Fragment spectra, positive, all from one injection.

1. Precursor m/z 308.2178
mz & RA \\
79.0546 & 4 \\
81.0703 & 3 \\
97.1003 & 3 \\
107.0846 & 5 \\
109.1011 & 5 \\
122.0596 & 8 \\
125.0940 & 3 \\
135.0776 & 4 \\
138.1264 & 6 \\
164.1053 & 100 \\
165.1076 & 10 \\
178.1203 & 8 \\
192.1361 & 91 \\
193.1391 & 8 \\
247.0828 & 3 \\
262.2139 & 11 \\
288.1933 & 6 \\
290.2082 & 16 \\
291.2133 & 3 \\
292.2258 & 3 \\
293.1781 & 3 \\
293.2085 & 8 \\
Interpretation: Losses from the precursor: H2O to 290.2082, CH2O2 to 262.2139. No formula scored well. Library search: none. Observed at 6.3 min.

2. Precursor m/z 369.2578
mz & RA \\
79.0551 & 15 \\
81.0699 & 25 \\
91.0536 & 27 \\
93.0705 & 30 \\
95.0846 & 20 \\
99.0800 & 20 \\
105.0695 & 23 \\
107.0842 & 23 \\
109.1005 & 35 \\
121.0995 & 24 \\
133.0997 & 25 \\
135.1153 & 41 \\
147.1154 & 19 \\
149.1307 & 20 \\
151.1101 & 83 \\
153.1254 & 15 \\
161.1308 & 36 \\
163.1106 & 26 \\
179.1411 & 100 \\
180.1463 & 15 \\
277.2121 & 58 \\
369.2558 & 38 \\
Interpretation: By mass alone: 79.0551 C6H7+. No formula scored well. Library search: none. Observed at 6.3 min.

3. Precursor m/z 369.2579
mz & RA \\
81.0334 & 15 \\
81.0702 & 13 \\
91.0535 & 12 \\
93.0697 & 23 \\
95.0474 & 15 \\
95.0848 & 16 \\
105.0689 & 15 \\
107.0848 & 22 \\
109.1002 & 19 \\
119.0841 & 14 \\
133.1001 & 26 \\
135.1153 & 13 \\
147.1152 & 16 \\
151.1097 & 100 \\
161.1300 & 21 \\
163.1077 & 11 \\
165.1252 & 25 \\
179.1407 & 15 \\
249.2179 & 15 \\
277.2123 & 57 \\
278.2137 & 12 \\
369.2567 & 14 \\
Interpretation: Candidate ion formulas, none certain: C19H38NaO5+ (score 0.11, explains 96%). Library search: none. Observed at 6.3 min.

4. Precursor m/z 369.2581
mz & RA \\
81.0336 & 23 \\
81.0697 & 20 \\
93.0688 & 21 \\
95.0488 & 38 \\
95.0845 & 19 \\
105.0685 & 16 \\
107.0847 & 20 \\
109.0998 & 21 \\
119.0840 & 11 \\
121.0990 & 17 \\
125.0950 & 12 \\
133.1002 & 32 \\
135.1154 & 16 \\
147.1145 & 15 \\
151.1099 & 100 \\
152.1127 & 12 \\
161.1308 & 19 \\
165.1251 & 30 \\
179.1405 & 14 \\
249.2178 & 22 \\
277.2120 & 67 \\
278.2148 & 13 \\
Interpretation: Candidate ion formulas, none certain: C19H38NaO5+ (score 0.12, explains 93%). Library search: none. Observed at 6.4 min.

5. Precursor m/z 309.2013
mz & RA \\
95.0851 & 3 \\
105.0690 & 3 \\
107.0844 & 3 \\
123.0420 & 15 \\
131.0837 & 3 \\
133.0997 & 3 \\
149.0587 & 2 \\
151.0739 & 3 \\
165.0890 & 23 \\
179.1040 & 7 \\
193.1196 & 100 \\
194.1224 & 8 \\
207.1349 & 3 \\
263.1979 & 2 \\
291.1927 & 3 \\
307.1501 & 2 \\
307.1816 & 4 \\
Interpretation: Candidate ion formulas, none certain: C13H29N2O6+ (score 0.30, explains 84%). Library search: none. Observed at 6.4 min.

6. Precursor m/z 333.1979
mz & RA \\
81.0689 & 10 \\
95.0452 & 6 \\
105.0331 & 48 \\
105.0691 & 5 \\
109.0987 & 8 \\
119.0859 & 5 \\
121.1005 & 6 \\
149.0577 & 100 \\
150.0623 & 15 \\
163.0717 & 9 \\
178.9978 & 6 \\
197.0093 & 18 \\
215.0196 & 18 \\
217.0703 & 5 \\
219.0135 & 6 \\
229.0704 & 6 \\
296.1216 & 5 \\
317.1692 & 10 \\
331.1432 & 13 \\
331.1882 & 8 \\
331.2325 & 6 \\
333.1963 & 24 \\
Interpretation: Ion formula probably C20H27O4+. The selected precursor is its M+2 isotope peak. Observed at 6.5 min.

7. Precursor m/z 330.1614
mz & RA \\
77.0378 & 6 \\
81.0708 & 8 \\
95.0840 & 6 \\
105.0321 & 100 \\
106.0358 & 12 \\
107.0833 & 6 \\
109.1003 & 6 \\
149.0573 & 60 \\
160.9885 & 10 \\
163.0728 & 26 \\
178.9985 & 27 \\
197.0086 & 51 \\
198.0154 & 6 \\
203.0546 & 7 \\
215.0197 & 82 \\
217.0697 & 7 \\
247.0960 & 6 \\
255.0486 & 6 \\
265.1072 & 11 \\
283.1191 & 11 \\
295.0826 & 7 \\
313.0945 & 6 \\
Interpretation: By mass alone: 81.0708 C6H9+. No formula scored well. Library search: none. Observed at 6.5 min.

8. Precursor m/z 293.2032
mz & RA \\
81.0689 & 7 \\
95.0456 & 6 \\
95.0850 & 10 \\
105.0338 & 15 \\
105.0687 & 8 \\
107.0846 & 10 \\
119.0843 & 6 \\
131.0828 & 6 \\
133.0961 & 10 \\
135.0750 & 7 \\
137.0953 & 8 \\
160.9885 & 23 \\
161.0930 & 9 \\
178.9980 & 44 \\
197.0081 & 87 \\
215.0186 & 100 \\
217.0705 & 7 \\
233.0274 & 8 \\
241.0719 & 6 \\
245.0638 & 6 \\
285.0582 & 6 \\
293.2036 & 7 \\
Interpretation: By mass alone: 133.0961 C5H13N2O2+. No formula scored well. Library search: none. Observed at 6.6 min.

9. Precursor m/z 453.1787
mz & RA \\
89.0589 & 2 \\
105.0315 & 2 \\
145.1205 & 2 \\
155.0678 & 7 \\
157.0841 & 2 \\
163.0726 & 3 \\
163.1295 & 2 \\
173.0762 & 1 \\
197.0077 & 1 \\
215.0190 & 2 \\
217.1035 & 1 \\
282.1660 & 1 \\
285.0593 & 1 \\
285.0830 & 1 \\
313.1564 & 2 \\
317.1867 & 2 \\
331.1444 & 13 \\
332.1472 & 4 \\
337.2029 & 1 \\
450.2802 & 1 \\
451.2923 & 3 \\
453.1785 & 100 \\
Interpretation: By mass alone: 89.0589 C4H9O2+. Commonly read as 89.0589 (polyethylene glycol unit), though other structures fit. Candidate ion formulas, none certain: C23H25N4O6+ (score 0.35, explains 82%). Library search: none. Observed at 6.7 min.

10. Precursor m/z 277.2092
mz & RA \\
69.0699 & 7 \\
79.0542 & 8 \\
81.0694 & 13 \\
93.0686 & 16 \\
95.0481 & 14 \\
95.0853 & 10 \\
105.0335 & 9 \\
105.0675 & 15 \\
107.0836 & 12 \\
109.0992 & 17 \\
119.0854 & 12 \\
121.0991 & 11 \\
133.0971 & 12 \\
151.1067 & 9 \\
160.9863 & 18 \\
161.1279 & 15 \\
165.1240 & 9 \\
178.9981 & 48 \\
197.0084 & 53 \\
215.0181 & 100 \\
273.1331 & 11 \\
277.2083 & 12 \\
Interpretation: By mass alone: 151.1067 C5H15N2O3+, 69.0699 C5H9+. No formula scored well. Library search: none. Observed at 6.7 min.

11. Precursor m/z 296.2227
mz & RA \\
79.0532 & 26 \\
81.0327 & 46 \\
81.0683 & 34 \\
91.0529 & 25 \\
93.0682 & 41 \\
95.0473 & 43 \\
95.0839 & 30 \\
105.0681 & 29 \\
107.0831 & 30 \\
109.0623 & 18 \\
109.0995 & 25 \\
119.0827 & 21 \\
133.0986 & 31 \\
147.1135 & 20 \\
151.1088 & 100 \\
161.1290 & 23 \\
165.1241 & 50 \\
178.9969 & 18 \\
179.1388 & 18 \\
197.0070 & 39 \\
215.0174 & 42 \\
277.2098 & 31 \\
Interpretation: No formula scored well. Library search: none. Observed at 6.7 min.

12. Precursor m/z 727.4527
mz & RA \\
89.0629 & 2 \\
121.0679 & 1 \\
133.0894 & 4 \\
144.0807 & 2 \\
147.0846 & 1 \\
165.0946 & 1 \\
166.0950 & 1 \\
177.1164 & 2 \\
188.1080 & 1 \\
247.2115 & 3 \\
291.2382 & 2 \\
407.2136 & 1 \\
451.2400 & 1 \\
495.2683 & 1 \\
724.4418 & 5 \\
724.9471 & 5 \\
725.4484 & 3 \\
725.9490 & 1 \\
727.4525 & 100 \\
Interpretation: Ion formula probably C37H68NaO12+. This ion alone may not settle the call. Observed at 6.9 min.

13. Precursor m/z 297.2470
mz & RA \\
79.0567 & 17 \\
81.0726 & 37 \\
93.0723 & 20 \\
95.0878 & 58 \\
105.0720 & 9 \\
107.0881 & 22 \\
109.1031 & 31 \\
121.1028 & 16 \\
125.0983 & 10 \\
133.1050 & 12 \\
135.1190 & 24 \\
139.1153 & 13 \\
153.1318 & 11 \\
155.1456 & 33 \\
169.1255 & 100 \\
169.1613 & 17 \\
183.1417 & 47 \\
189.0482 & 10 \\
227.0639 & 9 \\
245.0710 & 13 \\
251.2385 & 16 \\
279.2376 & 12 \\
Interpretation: Losses from the precursor: H2O to 279.2376. By mass alone: 135.1190 C10H15+, 121.1028 C9H13+, 109.1031 C8H13+. No formula scored well. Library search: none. Observed at 7.0 min.

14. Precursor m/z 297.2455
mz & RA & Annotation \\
67.0565 & 10 &  \\
79.0564 & 9 &  \\
81.0720 & 29 & C6H9+ \\
83.0880 & 6 &  \\
93.0721 & 15 &  \\
95.0876 & 44 & C7H11+ \\
105.0727 & 6 &  \\
107.0874 & 12 & C8H11+ \\
109.1027 & 26 & C8H13+ \\
121.1036 & 14 &  \\
123.1191 & 7 &  \\
131.0889 & 6 &  \\
135.1186 & 19 & C10H15+ \\
155.1455 & 18 &  \\
169.1248 & 75 &  \\
169.1611 & 35 &  \\
170.1282 & 8 &  \\
183.1400 & 100 & C11H19O2+ \\
184.1436 & 9 &  \\
245.0723 & 6 &  \\
251.2413 & 16 &  \\
279.2343 & 6 & C18H31O2+ loss of H2O \\
Interpretation: The ion is C18H33O3+. A better scan would help confirm this. Observed at 7.0 min.

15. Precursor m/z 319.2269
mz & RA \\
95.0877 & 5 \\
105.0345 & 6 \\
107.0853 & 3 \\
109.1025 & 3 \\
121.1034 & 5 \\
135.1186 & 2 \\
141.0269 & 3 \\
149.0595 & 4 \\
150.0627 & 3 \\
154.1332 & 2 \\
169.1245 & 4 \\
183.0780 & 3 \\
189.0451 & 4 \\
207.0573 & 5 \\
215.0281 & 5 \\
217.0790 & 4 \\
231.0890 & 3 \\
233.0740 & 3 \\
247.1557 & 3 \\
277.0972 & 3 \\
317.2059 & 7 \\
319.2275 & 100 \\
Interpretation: C20H31O3+; most likely C20H30O3 as [M+H]+. No structure assigned. Observed at 7.0 min.

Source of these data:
Organism: Homo sapiens
Instrument: impact
Material: feces
Method: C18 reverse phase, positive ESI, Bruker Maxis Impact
Extract: methanol-water (1:1)
Clinical group: healthy
Data set: SEED Grants - - Fecal
